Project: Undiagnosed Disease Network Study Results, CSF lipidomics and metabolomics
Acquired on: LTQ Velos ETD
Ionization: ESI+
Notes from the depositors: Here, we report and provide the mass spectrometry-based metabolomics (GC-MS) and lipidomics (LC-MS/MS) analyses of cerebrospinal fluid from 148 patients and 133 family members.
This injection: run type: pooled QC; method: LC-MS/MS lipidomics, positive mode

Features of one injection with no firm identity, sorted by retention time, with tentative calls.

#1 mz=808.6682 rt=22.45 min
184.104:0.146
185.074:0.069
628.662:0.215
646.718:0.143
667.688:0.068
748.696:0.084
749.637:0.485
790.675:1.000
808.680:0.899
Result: Composition C48H90NO8+; not identified further. This scan alone may not settle the call. Much of the strong signal is not assigned to this ion.

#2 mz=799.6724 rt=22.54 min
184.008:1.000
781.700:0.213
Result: A weak lead: SM 41:2;O2, C46H92N2O6P, [M]+. This scan alone may not settle the call. Confidence 0.50.

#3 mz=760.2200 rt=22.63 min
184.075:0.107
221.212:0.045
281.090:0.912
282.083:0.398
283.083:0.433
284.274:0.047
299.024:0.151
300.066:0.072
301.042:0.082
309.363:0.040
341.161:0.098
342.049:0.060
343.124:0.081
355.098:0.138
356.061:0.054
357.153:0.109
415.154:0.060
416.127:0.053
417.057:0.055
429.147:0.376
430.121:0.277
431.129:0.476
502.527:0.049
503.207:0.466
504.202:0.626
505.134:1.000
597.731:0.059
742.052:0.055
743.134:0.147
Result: Likely siloxane background ion. This scan alone may not settle the call. Confidence 0.93.

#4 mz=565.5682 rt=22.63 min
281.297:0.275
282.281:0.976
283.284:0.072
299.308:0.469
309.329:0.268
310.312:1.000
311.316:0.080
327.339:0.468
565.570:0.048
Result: [M+H]+ of C36H72N2O2; probably N-[2-(hexadecanoylamino)ethyl]octadecanamide, CCCCCCCCCCCCCCCCCC(=O)NCCNC(=O)CCCCCCCCCCCCCCC or a near isomer. Likely class: Fatty Acyls. Confidence 0.73.
Chance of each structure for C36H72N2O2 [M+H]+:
N-[2-(hexadecanoylamino)ethyl]octadecanamide, CCCCCCCCCCCCCCCCCC(=O)NCCNC(=O)CCCCCCCCCCCCCCC, p=73%
none of these, p=27%
Fragment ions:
565.570: C36H73N2O2+ (precursor)
327.339: C20H43N2O+
310.312: C20H40NO+
309.329: C20H41N2+
299.308: C18H39N2O+
282.281: C18H36NO+
281.297: C18H37N2+

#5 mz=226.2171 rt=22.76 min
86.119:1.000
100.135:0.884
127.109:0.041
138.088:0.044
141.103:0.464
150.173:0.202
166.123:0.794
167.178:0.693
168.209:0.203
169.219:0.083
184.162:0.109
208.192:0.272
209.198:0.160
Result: No annotation.

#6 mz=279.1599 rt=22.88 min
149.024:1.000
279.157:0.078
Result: Tentatively Dibutyl phthalate, CCCCOC(=O)c1ccccc1C(=O)OCCCC or a related isomer (C16H22O4, [M+H]+). Likely class: Benzene and substituted derivatives. Confidence 0.52.
Chance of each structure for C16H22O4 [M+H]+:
Dibutyl phthalate, CCCCOC(=O)c1ccccc1C(=O)OCCCC, p=52%
Diisobutyl phthalate, CC(C)COC(=O)c1ccccc1C(=O)OCC(C)C, p=6%
Octyl hydrogen phthalate, CCCCCCCCOC(=O)c1ccccc1C(=O)O, p=5%
none of these, p=37%
Fragment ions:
149.024: C8H5O3+

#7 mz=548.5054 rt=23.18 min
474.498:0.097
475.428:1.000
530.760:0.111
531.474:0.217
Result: Composition C35H66NO3+; not identified further. This scan alone may not settle the call. Much of the strong signal is not assigned to this ion.

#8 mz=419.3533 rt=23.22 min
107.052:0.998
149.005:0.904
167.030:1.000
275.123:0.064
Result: Tentative composition C27H47O3+. This scan alone may not settle the call. Much of the strong signal is not assigned to this ion.

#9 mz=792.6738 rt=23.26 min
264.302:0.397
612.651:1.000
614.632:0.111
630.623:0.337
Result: Tentative composition C48H90NO7+. This scan alone may not settle the call.

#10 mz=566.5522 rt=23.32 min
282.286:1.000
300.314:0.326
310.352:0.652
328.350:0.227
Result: Tentative composition C36H72NO3+. This scan alone may not settle the call. Much of the strong signal is not assigned to this ion.

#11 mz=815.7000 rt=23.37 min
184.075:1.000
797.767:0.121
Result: Ion C47H96N2O6P+, likely [M+H]+ of C47H95N2O6P; structure open. Confidence 0.70.
Fragment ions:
184.075: C5H15NO4P+

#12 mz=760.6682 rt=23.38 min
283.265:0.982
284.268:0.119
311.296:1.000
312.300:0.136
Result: [M+NH4]+ of C44H86O8; probably CCCCCCCCCCCCCCCCCC(=O)OCCOCCOCCOCCOCCOC(=O)CCCCCCCCCCCCCCC or a near isomer. Likely class: Glycerolipids. Confidence 0.78.
Chance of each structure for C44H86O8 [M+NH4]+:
CCCCCCCCCCCCCCCCCC(=O)OCCOCCOCCOCCOCCOC(=O)CCCCCCCCCCCCCCC, p=78%
none of these, p=22%
Fragment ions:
311.296: C20H39O2+
283.265: C18H35O2+

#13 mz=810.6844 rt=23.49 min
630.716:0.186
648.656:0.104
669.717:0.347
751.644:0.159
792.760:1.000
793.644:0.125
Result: Composition C48H92NO8+; not identified further. This scan alone may not settle the call.

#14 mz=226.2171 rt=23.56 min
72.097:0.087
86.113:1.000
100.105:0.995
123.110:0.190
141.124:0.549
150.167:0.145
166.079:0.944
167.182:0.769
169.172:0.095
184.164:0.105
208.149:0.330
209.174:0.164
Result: Tentative composition C14H28NO+. This scan alone may not settle the call.

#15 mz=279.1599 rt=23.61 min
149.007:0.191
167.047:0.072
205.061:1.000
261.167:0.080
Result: Composition C16H23O4+; not identified further. This scan alone may not settle the call. Much of the strong signal is not assigned to this ion.
